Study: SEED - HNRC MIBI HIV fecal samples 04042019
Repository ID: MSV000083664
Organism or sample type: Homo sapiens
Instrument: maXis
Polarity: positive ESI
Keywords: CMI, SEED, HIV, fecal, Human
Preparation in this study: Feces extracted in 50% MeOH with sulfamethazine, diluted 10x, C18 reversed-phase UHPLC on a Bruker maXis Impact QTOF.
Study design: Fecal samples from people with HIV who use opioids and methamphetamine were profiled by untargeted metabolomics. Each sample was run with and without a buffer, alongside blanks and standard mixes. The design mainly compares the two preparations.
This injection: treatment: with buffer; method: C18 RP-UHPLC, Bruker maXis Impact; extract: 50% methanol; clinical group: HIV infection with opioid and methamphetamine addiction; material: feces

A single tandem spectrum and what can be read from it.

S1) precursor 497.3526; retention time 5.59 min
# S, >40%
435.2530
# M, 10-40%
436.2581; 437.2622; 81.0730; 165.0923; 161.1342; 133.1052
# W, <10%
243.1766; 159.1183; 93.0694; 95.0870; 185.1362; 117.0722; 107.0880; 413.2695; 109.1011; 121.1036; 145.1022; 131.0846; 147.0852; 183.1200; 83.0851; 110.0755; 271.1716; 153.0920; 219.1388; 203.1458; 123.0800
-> By mass alone: 161.1342 C12H17+, 159.1183 C12H15+, 145.1022 C11H13+, 95.0870 C7H11+, 83.0851 C6H11+.
